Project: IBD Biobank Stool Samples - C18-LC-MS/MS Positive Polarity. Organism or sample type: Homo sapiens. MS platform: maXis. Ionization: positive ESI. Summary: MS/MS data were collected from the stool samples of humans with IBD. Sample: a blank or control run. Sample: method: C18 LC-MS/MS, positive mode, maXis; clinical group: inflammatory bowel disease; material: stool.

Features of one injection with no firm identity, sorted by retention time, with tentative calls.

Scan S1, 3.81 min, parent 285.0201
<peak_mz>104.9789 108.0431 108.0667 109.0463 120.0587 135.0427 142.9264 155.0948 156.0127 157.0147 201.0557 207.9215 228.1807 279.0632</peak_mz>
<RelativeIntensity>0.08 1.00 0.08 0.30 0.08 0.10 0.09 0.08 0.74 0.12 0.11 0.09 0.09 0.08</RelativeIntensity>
[M+H]+ of C10H9ClN4O2S; best candidate, uncertain: Sulfaclozine, Nc1ccc(S(=O)(=O)Nc2cncc(Cl)n2)cc1.

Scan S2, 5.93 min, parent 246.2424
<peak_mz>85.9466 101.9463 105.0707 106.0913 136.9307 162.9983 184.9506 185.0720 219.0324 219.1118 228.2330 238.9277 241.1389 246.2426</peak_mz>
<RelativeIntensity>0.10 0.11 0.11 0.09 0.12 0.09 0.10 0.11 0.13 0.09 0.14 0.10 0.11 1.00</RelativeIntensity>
Best ion formula, uncertain: C14H32NO2+.

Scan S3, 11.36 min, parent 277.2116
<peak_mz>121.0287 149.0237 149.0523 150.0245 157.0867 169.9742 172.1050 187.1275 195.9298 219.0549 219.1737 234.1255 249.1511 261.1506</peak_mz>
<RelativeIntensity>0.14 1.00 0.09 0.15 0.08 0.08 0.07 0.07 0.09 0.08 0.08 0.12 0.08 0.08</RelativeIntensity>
No confident formula. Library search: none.

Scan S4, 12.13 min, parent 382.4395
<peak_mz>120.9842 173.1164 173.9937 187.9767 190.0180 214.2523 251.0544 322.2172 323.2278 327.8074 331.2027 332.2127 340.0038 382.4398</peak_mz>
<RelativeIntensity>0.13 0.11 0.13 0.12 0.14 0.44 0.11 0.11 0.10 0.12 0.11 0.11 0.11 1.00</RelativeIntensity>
Best ion formula, uncertain: C26H56N+.

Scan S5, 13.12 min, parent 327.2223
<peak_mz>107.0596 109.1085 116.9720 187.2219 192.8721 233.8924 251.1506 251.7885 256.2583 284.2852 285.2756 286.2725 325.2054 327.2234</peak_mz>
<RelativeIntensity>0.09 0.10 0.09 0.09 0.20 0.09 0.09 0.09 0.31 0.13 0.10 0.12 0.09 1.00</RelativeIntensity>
By mass alone: 107.0596 C6H7N2+. No confident formula. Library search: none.

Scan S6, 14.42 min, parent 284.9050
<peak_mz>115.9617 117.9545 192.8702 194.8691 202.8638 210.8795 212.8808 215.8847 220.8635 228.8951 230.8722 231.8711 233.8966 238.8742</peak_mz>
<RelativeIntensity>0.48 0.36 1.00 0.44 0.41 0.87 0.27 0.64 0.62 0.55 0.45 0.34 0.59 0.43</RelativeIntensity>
Best ion formula, uncertain: C7H4Cl3N2O2S+. Much of the strong signal is not assigned to this ion.

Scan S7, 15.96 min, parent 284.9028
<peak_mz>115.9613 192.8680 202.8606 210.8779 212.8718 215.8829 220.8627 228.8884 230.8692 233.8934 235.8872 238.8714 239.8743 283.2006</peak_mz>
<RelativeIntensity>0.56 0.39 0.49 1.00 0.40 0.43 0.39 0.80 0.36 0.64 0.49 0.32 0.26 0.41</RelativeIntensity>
Reads as inorganic or metal-containing ion.

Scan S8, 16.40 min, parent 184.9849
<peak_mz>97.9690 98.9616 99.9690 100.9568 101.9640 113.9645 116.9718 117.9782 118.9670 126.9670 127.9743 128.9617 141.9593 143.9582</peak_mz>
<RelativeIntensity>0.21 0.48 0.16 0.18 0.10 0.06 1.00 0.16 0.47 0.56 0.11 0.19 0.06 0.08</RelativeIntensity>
Reads as inorganic or metal-containing ion.
